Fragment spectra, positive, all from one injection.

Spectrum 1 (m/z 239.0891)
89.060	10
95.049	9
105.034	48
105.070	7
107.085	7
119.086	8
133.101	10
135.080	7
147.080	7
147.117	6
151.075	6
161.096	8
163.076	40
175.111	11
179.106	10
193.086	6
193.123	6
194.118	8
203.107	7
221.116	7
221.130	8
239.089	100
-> Likely formula C10H16O5 ([M+Na]+, ion C10H16NaO5+). This scan alone may not settle the call. RT 4.1 min.
Annotated peaks: 239.089 C10H16NaO5+ precursor; 163.076 C10H11O2+ loss of H5NaO3; 151.075 C9H11O2+ loss of CH5NaO3; 147.080 C10H11O+ loss of H5NaO4; 135.080 C9H11O+; 119.086 C9H11+; 107.085 C8H11+; 105.070 C8H9+; 105.034 C7H5O+; 95.049 C6H7O+; 89.060 C4H9O2+

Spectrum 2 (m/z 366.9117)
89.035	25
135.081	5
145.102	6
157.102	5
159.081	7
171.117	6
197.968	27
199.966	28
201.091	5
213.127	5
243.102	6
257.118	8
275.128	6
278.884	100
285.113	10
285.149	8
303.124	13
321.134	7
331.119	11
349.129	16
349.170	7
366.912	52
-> Likely metal adduct ion. RT 4.4 min.

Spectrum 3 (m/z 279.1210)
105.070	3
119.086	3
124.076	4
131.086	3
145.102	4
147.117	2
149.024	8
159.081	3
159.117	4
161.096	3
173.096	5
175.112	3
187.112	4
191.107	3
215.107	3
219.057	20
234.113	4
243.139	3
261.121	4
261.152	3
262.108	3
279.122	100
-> Low-mass fragments fit 159.117 C12H15+, 147.117 C11H15+, 131.086 C10H11+, 124.076 C7H10NO+, 119.086 C9H11+, 105.070 C8H9+. No formula scored well. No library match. RT 4.6 min.

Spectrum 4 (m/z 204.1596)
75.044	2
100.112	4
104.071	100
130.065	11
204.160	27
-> Likely formula C10H21NO3 ([M+H]+, ion C10H22NO3+). RT 4.5 min.
Annotated peaks: 204.160 C10H22NO3+ precursor; 104.071 C4H10NO2+

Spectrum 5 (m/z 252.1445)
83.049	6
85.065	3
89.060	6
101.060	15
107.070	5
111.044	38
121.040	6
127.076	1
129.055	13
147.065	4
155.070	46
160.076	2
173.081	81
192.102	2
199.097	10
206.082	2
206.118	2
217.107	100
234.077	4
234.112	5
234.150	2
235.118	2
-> [M+NH4]+ of C10H18O6; best candidate, uncertain: 6-[2-(2-hydroxyethoxy)ethoxy]-6-oxohexanoic acid, O=C(O)CCCCC(=O)OCCOCCO. RT 3.5 min.
Annotated peaks: 217.107 C10H17O5+ loss of H2O + NH3; 199.097 C10H15O4+ loss of 2 H2O + NH3; 173.081 C8H13O4+ loss of C2H9NO2; 155.070 C8H11O3+ loss of C2H11NO3; 147.065 C6H11O4+; 129.055 C6H9O3+; 111.044 C6H7O2+; 107.070 C4H11O3+; 101.060 C5H9O2+; 89.060 C4H9O2+; 83.049 C5H7O+
Possible structures for C10H18O6 [M+NH4]+ (probability): 0.64 6-[2-(2-hydroxyethoxy)ethoxy]-6-oxohexanoic acid, O=C(O)CCCCC(=O)OCCOCCO; 0.15 bis(2-hydroxyethyl) hexanedioate, O=C(CCCCC(=O)OCCO)OCCO; 0.21 other

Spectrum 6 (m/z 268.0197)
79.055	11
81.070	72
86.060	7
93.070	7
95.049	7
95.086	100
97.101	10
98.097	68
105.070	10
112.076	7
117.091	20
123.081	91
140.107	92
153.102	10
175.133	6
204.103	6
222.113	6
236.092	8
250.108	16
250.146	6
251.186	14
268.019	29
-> No formula scored well. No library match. RT 4.6 min.

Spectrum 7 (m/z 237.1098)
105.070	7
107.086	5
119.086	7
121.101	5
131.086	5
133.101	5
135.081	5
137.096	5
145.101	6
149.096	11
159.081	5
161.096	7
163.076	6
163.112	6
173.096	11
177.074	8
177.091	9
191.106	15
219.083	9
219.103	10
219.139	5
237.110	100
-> Tentative composition C11H18NaO4+. This scan alone may not settle the call. RT 4.8 min.
Annotated peaks: 237.110 C11H18NaO4+ precursor; 177.091 C11H13O2+ loss of H5NaO2; 163.112 C11H15O+ loss of H3NaO3; 163.076 C10H11O2+ loss of CH7NaO2; 161.096 C11H13O+ loss of H5NaO3; 159.081 C11H11O+ loss of H7NaO3; 149.096 C10H13O+ loss of CH5NaO3; 145.101 C11H13+ loss of H5NaO4; 137.096 C9H13O+; 135.081 C9H11O+; 133.101 C10H13+; 131.086 C10H11+; 119.086 C9H11+; 107.086 C8H11+; 105.070 C8H9+

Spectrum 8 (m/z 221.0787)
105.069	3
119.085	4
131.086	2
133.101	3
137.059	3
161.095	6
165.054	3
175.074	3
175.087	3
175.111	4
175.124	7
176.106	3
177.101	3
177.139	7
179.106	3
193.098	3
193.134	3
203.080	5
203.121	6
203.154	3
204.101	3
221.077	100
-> Losses from the precursor: CH2O2 to 175.074. No formula scored well. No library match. RT 3.6 min.

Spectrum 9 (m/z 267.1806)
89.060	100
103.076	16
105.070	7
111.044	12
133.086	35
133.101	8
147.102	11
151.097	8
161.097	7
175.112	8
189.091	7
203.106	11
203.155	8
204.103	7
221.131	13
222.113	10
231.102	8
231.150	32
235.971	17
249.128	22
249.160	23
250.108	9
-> Low-mass fragments fit 151.097 C6H15O4+, 147.102 C7H15O3+, 133.086 C6H13O3+, 103.076 C5H11O2+, 89.060 C4H9O2+. Possible markers: 133.086 (polyethylene glycol unit), 89.060 (polyethylene glycol unit). No formula scored well. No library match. RT 3.7 min.

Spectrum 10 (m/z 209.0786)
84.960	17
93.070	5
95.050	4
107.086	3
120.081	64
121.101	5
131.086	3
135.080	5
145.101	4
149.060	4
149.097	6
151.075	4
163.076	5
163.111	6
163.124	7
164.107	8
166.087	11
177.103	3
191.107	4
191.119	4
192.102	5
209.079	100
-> Low-mass fragments fit 107.086 C8H11+, 95.050 C6H7O+, 93.070 C7H9+. No formula scored well. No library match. RT 4.0 min.

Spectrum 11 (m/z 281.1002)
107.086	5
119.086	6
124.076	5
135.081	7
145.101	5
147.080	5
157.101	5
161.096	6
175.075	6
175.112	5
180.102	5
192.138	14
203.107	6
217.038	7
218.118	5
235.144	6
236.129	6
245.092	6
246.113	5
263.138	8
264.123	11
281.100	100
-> Low-mass fragments fit 145.101 C11H13+, 135.081 C9H11O+, 124.076 C7H10NO+, 119.086 C9H11+, 107.086 C8H11+. No formula scored well. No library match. RT 4.0 min.

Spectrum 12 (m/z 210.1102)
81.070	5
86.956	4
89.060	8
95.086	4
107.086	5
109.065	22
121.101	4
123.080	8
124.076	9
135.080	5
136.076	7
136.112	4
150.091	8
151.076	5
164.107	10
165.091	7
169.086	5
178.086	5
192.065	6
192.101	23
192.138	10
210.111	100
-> Tentative composition C9H17NNaO3+. This ion alone may not settle the call. RT 4.2 min.
Annotated peaks: 210.111 C9H17NNaO3+ precursor; 169.086 C9H13O3+ loss of H4NNa; 151.076 C9H11O2+ loss of H6NNaO; 150.091 C9H12NO+ loss of H5NaO2; 136.112 C9H14N+ loss of H3NaO3; 136.076 C8H10NO+ loss of CH7NaO2; 135.080 C9H11O+ loss of H6NNaO2; 124.076 C7H10NO+ loss of C2H7NaO2; 123.080 C8H11O+ loss of CH6NNaO2; 109.065 C7H9O+; 107.086 C8H11+; 95.086 C7H11+; 89.060 C4H9O2+; 81.070 C6H9+

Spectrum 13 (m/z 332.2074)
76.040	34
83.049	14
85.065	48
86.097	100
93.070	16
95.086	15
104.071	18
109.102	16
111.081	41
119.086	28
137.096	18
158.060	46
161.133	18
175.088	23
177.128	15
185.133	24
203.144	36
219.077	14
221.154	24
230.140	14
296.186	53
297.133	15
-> Likely formula C16H29NO6 ([M+H]+, ion C16H30NO6+). RT 4.6 min.
Annotated peaks: 296.186 C16H26NO4+ loss of 2 H2O; 230.140 C11H20NO4+; 221.154 C14H21O2+; 203.144 C14H19O+; 185.133 C14H17+; 177.128 C12H17O+; 161.133 C12H17+; 158.060 C10H8NO+; 137.096 C9H13O+; 119.086 C9H11+; 111.081 C7H11O+; 109.102 C8H13+; 104.071 C4H10NO2+; 95.086 C7H11+; 93.070 C7H9+; 86.097 C5H12N+; 85.065 C5H9O+; 83.049 C5H7O+; 76.040 C2H6NO2+

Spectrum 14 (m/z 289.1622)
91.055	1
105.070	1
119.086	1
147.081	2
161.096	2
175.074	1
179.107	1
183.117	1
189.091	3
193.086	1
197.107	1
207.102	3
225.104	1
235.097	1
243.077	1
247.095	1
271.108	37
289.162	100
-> The ion is C12H26NaO6+. This ion alone may not settle the call. RT 3.7 min.

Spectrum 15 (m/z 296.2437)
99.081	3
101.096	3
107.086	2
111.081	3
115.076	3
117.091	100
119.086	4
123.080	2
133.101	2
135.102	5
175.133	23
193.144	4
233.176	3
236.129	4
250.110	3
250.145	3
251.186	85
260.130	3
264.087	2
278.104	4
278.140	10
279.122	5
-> [M+NH4]+ of C14H30O5; best candidate, uncertain: CCOCC(C)OCC(C)OCC(C)OCC(C)O. Likely class: Organooxygen compounds. RT 4.6 min.
Annotated peaks: 251.186 C12H27O5+ loss of C2H7N; 193.144 C9H21O4+; 135.102 C6H15O3+; 117.091 C6H13O2+
Possible structures for C14H30O5 [M+NH4]+ (probability): 0.60 CCOCC(C)OCC(C)OCC(C)OCC(C)O; 0.06 2-[2-[2-(2-ethoxypropoxy)propoxy]propoxy]propan-1-ol, CCOC(C)COC(C)COC(C)COC(C)CO; 0.34 other

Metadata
Source given for the study: environmental samples
Instrument: Q Exactive
Study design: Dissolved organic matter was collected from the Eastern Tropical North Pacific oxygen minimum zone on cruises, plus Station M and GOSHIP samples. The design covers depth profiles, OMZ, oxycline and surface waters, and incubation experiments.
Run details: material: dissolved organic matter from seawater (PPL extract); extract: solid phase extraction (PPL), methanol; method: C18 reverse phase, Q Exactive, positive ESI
Title: Lab ETNP 2017 and 2018
Accession: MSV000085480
